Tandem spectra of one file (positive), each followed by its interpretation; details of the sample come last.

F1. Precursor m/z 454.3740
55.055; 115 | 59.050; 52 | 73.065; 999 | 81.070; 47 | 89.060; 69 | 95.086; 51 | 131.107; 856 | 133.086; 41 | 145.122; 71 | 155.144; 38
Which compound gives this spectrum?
Small ions: 95.086 C7H11+, 89.060 C4H9O2+, 73.065 C4H9O+, 59.050 C3H7O+, 55.055 C4H7+. No formula scored well. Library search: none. It comes off at 3.9 min.

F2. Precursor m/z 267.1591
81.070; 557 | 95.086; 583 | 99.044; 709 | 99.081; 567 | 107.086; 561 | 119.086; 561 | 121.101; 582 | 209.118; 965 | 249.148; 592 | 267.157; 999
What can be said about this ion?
Mass differences fit H2O to 249.148. Candidate ion formulas, none certain: C15H23O4+ (score 0.90, explains 95%). If C15H23O4+: fragment formulas: 209.118 C12H17O3+, 99.044 C5H7O2+. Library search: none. It comes off at 3.9 min.

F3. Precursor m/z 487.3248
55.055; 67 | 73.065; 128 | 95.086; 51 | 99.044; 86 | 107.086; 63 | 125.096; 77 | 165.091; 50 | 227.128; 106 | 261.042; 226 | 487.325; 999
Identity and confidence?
Small ions: 107.086 C8H11+, 95.086 C7H11+, 73.065 C4H9O+, 55.055 C4H7+. No formula scored well. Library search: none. It comes off at 4.0 min.

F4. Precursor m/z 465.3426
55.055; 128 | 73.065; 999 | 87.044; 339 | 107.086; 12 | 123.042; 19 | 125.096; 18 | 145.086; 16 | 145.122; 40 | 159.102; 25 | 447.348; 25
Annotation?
Candidate ion formulas, none certain: C24H49O8+ (score 0.82, explains 86%); C25H45N4O4+ (score 0.10, explains 89%). The first would be C24H48O8 as [M+H]+. If C24H49O8+: fragment formulas: 145.122 C8H17O2+, 87.044 C4H7O2+, 73.065 C4H9O+, 55.055 C4H7+. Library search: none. It comes off at 4.0 min.

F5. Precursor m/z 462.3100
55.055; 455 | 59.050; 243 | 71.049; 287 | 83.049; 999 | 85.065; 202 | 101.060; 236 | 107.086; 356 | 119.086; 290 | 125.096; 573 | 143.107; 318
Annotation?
Small ions: 119.086 C9H11+, 107.086 C8H11+, 83.049 C5H7O+, 71.049 C4H7O+, 55.055 C4H7+. No formula scored well. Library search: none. It comes off at 4.0 min.

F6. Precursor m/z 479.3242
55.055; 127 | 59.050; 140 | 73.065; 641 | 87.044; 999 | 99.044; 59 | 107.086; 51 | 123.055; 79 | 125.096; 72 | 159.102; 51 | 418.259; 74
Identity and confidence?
Small ions: 159.102 C8H15O3+, 87.044 C4H7O2+, 73.065 C4H9O+, 59.050 C3H7O+, 55.055 C4H7+. No formula scored well. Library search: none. It comes off at 4.0 min.

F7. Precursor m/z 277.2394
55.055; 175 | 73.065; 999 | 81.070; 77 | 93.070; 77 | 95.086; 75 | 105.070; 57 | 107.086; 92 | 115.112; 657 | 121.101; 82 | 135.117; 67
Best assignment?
Small ions: 73.065 C4H9O+, 55.055 C4H7+. No formula scored well. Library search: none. It comes off at 4.1 min.

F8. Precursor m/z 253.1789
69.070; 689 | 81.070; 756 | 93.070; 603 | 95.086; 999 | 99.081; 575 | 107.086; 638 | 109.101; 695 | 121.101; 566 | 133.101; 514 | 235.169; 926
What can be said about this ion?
Mass differences fit H2O to 235.169. Small ions: 109.101 C8H13+, 107.086 C8H11+, 95.086 C7H11+, 81.070 C6H9+, 69.070 C5H9+. No formula scored well. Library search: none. It comes off at 4.1 min.

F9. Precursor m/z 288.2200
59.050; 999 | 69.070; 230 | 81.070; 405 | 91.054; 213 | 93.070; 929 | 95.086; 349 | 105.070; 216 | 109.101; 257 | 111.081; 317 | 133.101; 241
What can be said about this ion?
Small ions: 109.101 C8H13+, 95.086 C7H11+, 81.070 C6H9+, 69.070 C5H9+, 59.050 C3H7O+. No formula scored well. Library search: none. It comes off at 4.2 min.

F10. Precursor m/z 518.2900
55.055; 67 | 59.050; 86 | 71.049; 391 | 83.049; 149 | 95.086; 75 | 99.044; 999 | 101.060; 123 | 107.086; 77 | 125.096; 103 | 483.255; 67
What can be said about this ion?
Candidate ion formulas, none certain: C32H40NO5+ (score 0.61, explains 100%). If C32H40NO5+: fragments: 99.044 C5H7O2+, 71.049 C4H7O+. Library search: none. It comes off at 4.2 min.

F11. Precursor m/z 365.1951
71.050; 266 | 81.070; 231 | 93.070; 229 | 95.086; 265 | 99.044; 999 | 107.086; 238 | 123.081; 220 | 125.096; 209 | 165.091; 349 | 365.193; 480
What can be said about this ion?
Small ions: 107.086 C8H11+, 95.086 C7H11+, 93.070 C7H9+, 81.070 C6H9+, 71.050 C4H7O+. Candidate ion formulas, none certain: C20H29O6+ (score 0.75, explains 100%). The first would be C20H28O6 as [M+H]+. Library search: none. It comes off at 4.2 min.

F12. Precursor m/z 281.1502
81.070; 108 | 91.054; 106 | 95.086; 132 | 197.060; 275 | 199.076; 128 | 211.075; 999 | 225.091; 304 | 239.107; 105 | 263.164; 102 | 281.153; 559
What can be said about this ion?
Small ions: 95.086 C7H11+, 91.054 C7H7+, 81.070 C6H9+. No formula scored well. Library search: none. It comes off at 4.2 min.

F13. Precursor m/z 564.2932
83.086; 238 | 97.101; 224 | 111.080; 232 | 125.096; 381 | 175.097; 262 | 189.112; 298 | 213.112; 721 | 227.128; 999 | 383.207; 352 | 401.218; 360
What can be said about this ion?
Small ions: 97.101 C7H13+, 83.086 C6H11+. Candidate ion formulas, none certain: C26H47NO10P+ (score 0.25, explains 100%). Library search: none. It comes off at 4.2 min.

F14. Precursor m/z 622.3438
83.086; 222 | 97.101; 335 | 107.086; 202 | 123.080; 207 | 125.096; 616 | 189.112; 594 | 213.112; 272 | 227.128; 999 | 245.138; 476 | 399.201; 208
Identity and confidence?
Small ions: 107.086 C8H11+, 97.101 C7H13+, 83.086 C6H11+. Candidate ion formulas, none certain: C29H52NO13+ (score 0.45, explains 100%). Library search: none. It comes off at 4.2 min.

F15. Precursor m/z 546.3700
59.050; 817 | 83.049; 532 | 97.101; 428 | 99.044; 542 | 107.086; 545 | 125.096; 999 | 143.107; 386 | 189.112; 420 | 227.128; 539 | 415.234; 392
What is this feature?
Small ions: 107.086 C8H11+, 97.101 C7H13+, 83.049 C5H7O+, 59.050 C3H7O+. Candidate ion formulas, none certain: C32H53NO4P+ (score 0.72, explains 95%). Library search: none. It comes off at 4.3 min.

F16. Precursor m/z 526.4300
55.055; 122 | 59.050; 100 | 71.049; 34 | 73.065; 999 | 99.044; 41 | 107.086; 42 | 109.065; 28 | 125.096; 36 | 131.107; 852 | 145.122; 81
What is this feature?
Small ions: 73.065 C4H9O+, 59.050 C3H7O+, 55.055 C4H7+. Candidate ion formulas, none certain: C31H60NO3S+ (score 0.11, explains 94%). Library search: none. It comes off at 4.3 min.

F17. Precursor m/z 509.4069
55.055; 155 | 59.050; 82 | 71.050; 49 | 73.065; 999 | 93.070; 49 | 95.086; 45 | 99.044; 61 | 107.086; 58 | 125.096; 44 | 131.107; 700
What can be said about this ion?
Small ions: 107.086 C8H11+, 73.065 C4H9O+, 59.050 C3H7O+, 55.055 C4H7+. Candidate ion formulas, none certain: C28H53N4O4+ (score 0.15, explains 100%). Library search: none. It comes off at 4.3 min.

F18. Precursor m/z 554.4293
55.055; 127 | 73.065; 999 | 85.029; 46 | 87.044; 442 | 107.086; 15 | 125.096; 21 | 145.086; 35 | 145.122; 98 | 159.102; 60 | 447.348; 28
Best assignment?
Small ions: 159.102 C8H15O3+, 87.044 C4H7O2+, 73.065 C4H9O+, 55.055 C4H7+. No formula scored well. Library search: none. It comes off at 4.4 min.

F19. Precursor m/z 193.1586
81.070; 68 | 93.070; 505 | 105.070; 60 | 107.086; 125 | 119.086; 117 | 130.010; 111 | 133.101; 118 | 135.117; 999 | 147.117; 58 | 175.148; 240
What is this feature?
Mass differences fit H2O to 175.148. Peaks explained: 175.148 C13H19+, 135.117 C10H15+, 93.070 C7H9+. Likely formula C13H20O ([M+H]+, ion C13H21O+). Estimated probability 0.77. It comes off at 4.4 min.
Chance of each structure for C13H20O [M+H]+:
- 9% Ionone, CC(=O)C=CC1C(C)=CCCC1(C)C
- 5% 1-(3-methyl-6-prop-1-en-2-ylcyclohex-2-en-1-yl)propan-2-one, C=C(C)C1CCC(C)=CC1CC(C)=O
- 4% pseudoionone, CC(=O)C=CC=C(C)CCC=C(C)C
- 82% not listed

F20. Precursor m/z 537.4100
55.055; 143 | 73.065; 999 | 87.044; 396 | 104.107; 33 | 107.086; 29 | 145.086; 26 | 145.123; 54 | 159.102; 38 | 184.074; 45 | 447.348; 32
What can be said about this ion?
Small ions: 145.123 C8H17O2+, 87.044 C4H7O2+, 73.065 C4H9O+, 55.055 C4H7+. No formula scored well. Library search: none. It comes off at 4.4 min.

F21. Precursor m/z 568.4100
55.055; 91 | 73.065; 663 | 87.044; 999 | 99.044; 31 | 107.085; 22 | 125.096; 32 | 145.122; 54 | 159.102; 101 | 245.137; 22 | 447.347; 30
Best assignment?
Small ions: 159.102 C8H15O3+, 87.044 C4H7O2+, 73.065 C4H9O+, 55.055 C4H7+. Candidate ion formulas, none certain: C34H54N3O4+ (score 0.11, explains 95%). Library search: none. It comes off at 4.4 min.

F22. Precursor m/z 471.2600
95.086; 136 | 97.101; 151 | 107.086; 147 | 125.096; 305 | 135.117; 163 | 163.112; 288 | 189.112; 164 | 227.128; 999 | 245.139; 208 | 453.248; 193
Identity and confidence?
Mass differences fit H2O to 453.248. Likely formula C24H38O9 ([M+H]+, ion C24H39O9+). Estimated probability 0.83. It comes off at 4.4 min.

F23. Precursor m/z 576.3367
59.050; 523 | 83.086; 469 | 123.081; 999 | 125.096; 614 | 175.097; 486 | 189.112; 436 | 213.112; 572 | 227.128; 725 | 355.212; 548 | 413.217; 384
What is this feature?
Main product ions: 227.128 C12H19O4+, 213.112 C11H17O4+. Ion formula probably C28H50NO11+. Estimated probability 0.56. It comes off at 4.5 min.

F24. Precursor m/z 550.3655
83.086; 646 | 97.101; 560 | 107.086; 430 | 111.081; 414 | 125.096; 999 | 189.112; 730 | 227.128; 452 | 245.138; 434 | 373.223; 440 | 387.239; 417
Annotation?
Small ions: 107.086 C8H11+, 97.101 C7H13+, 83.086 C6H11+. Candidate ion formulas, none certain: C31H53NO5P+ (score 0.18, explains 100%). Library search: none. It comes off at 4.5 min.

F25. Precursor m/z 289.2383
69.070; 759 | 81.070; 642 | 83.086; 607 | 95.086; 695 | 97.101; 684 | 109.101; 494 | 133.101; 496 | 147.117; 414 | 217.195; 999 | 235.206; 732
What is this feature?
Mass differences fit 3 H2O to 235.206. Main product ions: 235.206 C16H27O+, 217.195 C16H25+, 95.086 C7H11+, 69.070 C5H9+. Likely formula C16H32O4 ([M+H]+, ion C16H33O4+). Likely class: Fatty Acyls. Estimated probability 1.00. It comes off at 4.5 min.
Chance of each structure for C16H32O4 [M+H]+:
- 13% 10,16-dihydroxyhexadecanoic acid, O=C(O)CCCCCCCCC(O)CCCCCCO
- 5% 9,16-dihydroxy-palmitic acid, O=C(O)CCCCCCCC(O)CCCCCCCO
- 3% 11,16-dihydroxyhexadecanoic acid, O=C(O)CCCCCCCCCC(O)CCCCCO
- 79% not listed

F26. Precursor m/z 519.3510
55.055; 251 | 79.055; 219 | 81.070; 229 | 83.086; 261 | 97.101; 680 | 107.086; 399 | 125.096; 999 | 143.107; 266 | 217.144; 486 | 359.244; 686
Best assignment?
Assigned ions: 359.244 C19H35O6+, 217.144 C11H21O4+, 143.107 C8H15O2+, 107.086 C8H11+, 97.101 C7H13+, 83.086 C6H11+. Ion formula probably C27H51O9+. It comes off at 4.5 min.

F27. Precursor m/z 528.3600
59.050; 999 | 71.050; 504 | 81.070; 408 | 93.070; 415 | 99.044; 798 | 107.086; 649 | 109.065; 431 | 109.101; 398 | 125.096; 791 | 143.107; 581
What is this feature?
Small ions: 109.065 C7H9O+, 107.086 C8H11+, 99.044 C5H7O2+, 71.050 C4H7O+, 59.050 C3H7O+. Candidate ion formulas, none certain: C32H51NO3P+ (score 0.09, explains 100%). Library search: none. It comes off at 4.5 min.

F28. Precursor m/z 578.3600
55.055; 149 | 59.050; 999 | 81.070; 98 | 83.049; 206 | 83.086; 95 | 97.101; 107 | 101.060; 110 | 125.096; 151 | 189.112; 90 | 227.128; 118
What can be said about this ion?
Small ions: 97.101 C7H13+, 83.049 C5H7O+, 81.070 C6H9+, 59.050 C3H7O+, 55.055 C4H7+. No formula scored well. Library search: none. It comes off at 4.5 min.

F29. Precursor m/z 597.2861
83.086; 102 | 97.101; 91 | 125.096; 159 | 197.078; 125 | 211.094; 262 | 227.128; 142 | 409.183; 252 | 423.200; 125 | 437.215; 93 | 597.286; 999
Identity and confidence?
Fragment formulas: 409.183 C19H30NaO8+, 211.094 C9H16NaO4+. Ion formula probably C28H46NaO12+. It comes off at 4.6 min.

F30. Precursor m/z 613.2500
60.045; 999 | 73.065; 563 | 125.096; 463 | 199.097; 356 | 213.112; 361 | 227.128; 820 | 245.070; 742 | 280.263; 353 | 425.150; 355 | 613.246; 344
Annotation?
Small ions: 73.065 C4H9O+, 60.045 C2H6NO+. No formula scored well. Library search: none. It comes off at 4.6 min.

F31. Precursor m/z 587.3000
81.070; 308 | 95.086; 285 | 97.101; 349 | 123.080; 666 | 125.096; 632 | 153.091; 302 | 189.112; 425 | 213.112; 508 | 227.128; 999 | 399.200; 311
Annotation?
Small ions: 97.101 C7H13+, 95.086 C7H11+, 81.070 C6H9+. Candidate ion formulas, none certain: C29H48O10P+ (score 0.13, explains 96%). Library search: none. It comes off at 4.6 min.

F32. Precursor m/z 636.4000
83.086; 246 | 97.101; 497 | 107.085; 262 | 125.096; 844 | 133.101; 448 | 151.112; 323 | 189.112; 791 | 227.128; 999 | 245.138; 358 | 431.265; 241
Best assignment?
Fragment formulas: 245.138 C12H21O5+, 227.128 C12H19O4+, 189.112 C9H17O4+, 151.112 C10H15O+, 107.085 C8H11+, 97.101 C7H13+. Ion formula probably C31H58NO12+. It comes off at 4.6 min.

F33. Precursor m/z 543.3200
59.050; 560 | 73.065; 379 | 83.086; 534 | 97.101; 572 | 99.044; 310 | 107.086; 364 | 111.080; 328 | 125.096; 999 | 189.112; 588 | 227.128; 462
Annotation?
Fragment formulas: 189.112 C9H17O4+, 97.101 C7H13+. Ion formula probably C28H47O10+. Estimated probability 0.88. It comes off at 4.6 min.

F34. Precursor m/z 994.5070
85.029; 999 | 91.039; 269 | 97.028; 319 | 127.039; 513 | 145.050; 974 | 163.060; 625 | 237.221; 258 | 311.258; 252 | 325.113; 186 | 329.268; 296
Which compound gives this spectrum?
Small ions: 91.039 C3H7O3+, 85.029 C4H5O2+. No formula scored well. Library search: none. It comes off at 4.6 min.

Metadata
Species: Homo sapiens
MS platform: Q Exactive
Study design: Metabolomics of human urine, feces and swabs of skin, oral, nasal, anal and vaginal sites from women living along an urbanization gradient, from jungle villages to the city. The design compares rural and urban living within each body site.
Method: C18 positive ESI, Q Exactive
Clinical group: healthy
Extract: ethanol-water (9:1)
Material: vagina
Project: Amerindians UrbanizationGradient
Repository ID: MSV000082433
